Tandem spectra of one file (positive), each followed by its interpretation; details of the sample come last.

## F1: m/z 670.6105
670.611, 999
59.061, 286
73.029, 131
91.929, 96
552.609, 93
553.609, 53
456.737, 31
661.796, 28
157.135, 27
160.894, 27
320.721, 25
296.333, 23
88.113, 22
Composition C42H81NNaO3+; not identified further. Another ion of the same compound would help confirm this. Observed at 14.7 min.

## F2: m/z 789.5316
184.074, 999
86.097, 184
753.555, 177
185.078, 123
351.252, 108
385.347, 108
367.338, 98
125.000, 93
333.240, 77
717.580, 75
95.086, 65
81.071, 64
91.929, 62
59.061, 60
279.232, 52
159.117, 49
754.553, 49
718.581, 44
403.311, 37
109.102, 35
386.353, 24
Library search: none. No formula scored well. Losses from the precursor: HCl to 753.555. Fragments with one fitting formula: 95.086 C7H11+, 86.097 C5H12N+, 81.071 C6H9+, 59.061 C2H7N2+. Observed at 14.7 min.

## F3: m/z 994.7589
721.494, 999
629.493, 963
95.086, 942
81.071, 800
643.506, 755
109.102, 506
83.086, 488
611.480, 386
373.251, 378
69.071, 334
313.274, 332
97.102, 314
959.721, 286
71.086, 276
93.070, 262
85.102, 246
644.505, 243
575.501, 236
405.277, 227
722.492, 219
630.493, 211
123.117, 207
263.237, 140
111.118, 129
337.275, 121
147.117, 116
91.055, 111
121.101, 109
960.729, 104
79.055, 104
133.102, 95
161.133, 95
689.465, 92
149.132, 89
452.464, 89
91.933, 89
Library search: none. No formula scored well. Losses from the precursor: H2O + NH3 to 959.721. Fragments with one fitting formula: 147.117 C11H15+, 133.102 C10H13+, 121.101 C9H13+, 111.118 C8H15+, 109.102 C8H13+, 97.102 C7H13+, 95.086 C7H11+, 93.070 C7H9+, 91.055 C7H7+, 85.102 C6H13+, 83.086 C6H11+, 81.071 C6H9+, 79.055 C6H7+, 71.086 C5H11+, 69.071 C5H9+. Observed at 14.8 min.

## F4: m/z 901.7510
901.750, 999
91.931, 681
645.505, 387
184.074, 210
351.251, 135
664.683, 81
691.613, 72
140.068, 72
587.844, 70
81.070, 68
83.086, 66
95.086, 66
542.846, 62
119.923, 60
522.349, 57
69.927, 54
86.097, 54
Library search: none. No formula scored well. Fragments with one fitting formula: 95.086 C7H11+, 86.097 C5H12N+, 83.086 C6H11+, 81.070 C6H9+. Observed at 14.8 min.

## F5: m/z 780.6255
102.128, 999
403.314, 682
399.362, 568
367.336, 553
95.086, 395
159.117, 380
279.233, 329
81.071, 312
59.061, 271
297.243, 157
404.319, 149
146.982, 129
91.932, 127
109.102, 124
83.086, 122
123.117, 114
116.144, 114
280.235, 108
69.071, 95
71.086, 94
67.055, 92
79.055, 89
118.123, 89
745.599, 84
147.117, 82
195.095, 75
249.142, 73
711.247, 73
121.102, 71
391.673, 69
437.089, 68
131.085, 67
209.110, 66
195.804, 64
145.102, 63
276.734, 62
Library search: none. No formula scored well. Fragments with one fitting formula: 145.102 C11H13+, 123.117 C9H15+, 121.102 C9H13+, 118.123 C6H16NO+, 116.144 C7H18N+, 109.102 C8H13+, 102.128 C6H16N+, 95.086 C7H11+, 83.086 C6H11+, 81.071 C6H9+, 79.055 C6H7+, 71.086 C5H11+, 69.071 C5H9+, 67.055 C5H7+, 59.061 C2H7N2+. Observed at 14.8 min.

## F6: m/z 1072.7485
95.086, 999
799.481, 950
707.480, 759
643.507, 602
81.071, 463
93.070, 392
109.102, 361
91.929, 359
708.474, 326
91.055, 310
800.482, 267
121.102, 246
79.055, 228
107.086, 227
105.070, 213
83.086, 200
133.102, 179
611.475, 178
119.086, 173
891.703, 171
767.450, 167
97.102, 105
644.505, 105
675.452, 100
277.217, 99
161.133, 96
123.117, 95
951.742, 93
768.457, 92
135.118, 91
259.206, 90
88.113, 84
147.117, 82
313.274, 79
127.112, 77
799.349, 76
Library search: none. No formula scored well. Fragments with one fitting formula: 161.133 C12H17+, 135.118 C10H15+, 133.102 C10H13+, 123.117 C9H15+, 121.102 C9H13+, 119.086 C9H11+, 109.102 C8H13+, 107.086 C8H11+, 105.070 C8H9+, 97.102 C7H13+, 95.086 C7H11+, 93.070 C7H9+, 91.055 C7H7+, 88.113 C5H14N+, 83.086 C6H11+, 81.071 C6H9+, 79.055 C6H7+. Commonly read as 91.055 (benzyl or tropylium), though other structures fit. Observed at 14.8 min.

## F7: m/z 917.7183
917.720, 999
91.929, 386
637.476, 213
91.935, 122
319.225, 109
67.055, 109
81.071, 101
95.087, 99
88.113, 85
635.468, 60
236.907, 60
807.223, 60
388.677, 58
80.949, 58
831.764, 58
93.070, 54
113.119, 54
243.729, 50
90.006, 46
Ion formula probably C57H98NaO7+. This scan alone may not settle the call. Observed at 14.8 min.

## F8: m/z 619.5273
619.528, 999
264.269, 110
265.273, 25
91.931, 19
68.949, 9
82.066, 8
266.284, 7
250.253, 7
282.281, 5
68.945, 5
Composition C37H72NaO5+; not identified further. Another ion of the same compound would help confirm this. Observed at 14.9 min.

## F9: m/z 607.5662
607.567, 999 [C39H75O4+ precursor]
71.086, 437 [C5H11+]
57.071, 373 [C4H9+]
95.086, 332 [C7H11+]
85.102, 267 [C6H13+]
81.071, 221 [C6H9+]
109.102, 175 [C8H13+]
67.055, 158 [C5H7+]
97.102, 140 [C7H13+]
83.086, 127 [C6H11+]
69.071, 127 [C5H9+]
123.117, 81 [C9H15+]
111.117, 57 [C8H15+]
55.055, 41 [C4H7+]
267.268, 35 [C18H35O+]
137.133, 28 [C10H17+]
99.118, 19 [C7H15+]
91.930, 18
96.090, 18
59.061, 12
C39H75O4+; most likely C39H76O5 as [M+H-H2O]+. No structure assigned. Estimated probability 0.88. Observed at 14.9 min.

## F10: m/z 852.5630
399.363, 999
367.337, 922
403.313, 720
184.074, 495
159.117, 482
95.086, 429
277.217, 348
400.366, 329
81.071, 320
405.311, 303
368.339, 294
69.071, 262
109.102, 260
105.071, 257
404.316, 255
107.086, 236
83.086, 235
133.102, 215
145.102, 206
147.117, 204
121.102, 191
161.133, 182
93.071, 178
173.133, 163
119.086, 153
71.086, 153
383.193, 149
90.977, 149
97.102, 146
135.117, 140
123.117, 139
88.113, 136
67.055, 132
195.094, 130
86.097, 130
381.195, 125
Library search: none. No formula scored well. Fragments with one fitting formula: 145.102 C11H13+, 133.102 C10H13+, 123.117 C9H15+, 121.102 C9H13+, 119.086 C9H11+, 109.102 C8H13+, 107.086 C8H11+, 105.071 C8H9+, 97.102 C7H13+, 95.086 C7H11+, 93.071 C7H9+, 88.113 C5H14N+, 86.097 C5H12N+, 83.086 C6H11+, 81.071 C6H9+, 71.086 C5H11+, 69.071 C5H9+, 67.055 C5H7+. Observed at 14.9 min.

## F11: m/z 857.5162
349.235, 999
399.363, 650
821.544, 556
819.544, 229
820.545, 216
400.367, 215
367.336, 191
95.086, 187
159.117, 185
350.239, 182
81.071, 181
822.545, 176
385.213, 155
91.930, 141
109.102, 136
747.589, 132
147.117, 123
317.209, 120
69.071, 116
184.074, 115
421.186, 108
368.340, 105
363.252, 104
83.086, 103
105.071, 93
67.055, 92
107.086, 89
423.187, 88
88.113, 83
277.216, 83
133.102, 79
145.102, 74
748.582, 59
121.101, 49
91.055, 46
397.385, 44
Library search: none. No formula scored well. Losses from the precursor: HCl to 821.544. Fragments with one fitting formula: 145.102 C11H13+, 133.102 C10H13+, 109.102 C8H13+, 107.086 C8H11+, 105.071 C8H9+, 95.086 C7H11+, 88.113 C5H14N+, 83.086 C6H11+, 81.071 C6H9+, 69.071 C5H9+, 67.055 C5H7+. Observed at 14.9 min.

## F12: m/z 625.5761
607.567, 999 [C39H75O4+]
341.305, 480 [C21H41O3+]
71.086, 445 [C5H11+]
57.071, 370 [C4H9+]
608.571, 317
95.086, 308 [C7H11+]
85.102, 273 [C6H13+]
81.071, 197 [C6H9+]
109.102, 160 [C8H13+]
67.055, 124 [C5H7+]
83.086, 121 [C6H11+]
97.102, 117 [C7H13+]
69.071, 109 [C5H9+]
342.309, 76
123.117, 70 [C9H15+]
111.117, 64 [C8H15+]
55.055, 43 [C4H7+]
267.268, 41 [C18H35O+]
57.034, 33
137.133, 31
C39H77O5+; most likely C39H76O5 as [M+H]+. No structure assigned. Class: Glycerolipids. Estimated probability 1.00. Observed at 14.9 min.

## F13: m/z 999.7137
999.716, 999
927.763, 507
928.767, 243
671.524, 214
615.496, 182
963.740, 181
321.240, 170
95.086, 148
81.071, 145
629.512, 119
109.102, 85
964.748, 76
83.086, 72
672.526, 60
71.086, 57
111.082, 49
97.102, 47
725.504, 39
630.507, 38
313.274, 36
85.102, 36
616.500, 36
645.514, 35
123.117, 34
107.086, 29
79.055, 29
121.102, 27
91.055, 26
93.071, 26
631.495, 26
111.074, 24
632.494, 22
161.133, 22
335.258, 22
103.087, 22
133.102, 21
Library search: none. No formula scored well. Losses from the precursor: HCl to 963.740. Fragments with one fitting formula: 123.117 C9H15+, 121.102 C9H13+, 111.082 C7H11O+, 109.102 C8H13+, 107.086 C8H11+, 97.102 C7H13+, 95.086 C7H11+, 93.071 C7H9+, 91.055 C7H7+, 85.102 C6H13+, 83.086 C6H11+, 81.071 C6H9+, 79.055 C6H7+, 71.086 C5H11+. Observed at 14.9 min.

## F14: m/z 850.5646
367.337, 999
403.314, 974
184.074, 853
399.363, 833
159.117, 527 [C12H15+]
59.061, 526
95.086, 509 [C7H11+]
381.198, 470
277.217, 386
81.071, 365 [C6H9+]
109.102, 313 [C8H13+]
107.086, 280 [C8H11+]
90.977, 248
105.071, 230 [C8H9+]
400.366, 225
69.071, 225 [C5H9+]
88.113, 200 [C5H14N+]
161.133, 197 [C12H17+]
86.097, 187 [C5H12N+]
399.207, 179
121.102, 179 [C9H13+]
145.102, 178 [C11H13+]
67.055, 175 [C5H7+]
349.169, 166
435.338, 164
345.220, 162
93.071, 157 [C7H9+]
187.149, 153 [C14H19+]
367.182, 152
83.086, 152 [C6H11+]
147.117, 152 [C11H15+]
173.133, 147 [C13H17+]
135.117, 146 [C10H15+]
404.316, 144
368.340, 140
313.194, 138
Ion formula probably C45H82NNaO10P+. Another ion of the same compound would help confirm this. Estimated probability 0.55. Observed at 14.9 min.

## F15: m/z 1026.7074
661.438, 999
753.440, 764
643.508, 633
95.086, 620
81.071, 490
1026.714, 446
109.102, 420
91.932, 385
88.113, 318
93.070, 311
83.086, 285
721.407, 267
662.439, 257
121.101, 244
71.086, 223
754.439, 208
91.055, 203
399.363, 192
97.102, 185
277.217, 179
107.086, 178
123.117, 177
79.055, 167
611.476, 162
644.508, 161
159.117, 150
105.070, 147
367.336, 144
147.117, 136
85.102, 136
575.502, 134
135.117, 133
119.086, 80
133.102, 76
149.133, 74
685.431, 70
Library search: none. No formula scored well. Fragments with one fitting formula: 149.133 C11H17+, 133.102 C10H13+, 123.117 C9H15+, 119.086 C9H11+, 109.102 C8H13+, 107.086 C8H11+, 105.070 C8H9+, 97.102 C7H13+, 95.086 C7H11+, 93.070 C7H9+, 91.055 C7H7+, 88.113 C5H14N+, 85.102 C6H13+, 83.086 C6H11+, 81.071 C6H9+, 79.055 C6H7+, 71.086 C5H11+. Commonly read as 91.055 (benzyl or tropylium), though other structures fit. Observed at 14.9 min.

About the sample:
Organism or sample type: Homo sapiens
Mass spectrometer: Q-Exactive
Preparation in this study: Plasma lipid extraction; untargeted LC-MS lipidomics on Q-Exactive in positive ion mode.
Clinical group: early-stage lung cancer
Method: positive mode LC-MS, Q-Exactive
Material: plasma
Dataset: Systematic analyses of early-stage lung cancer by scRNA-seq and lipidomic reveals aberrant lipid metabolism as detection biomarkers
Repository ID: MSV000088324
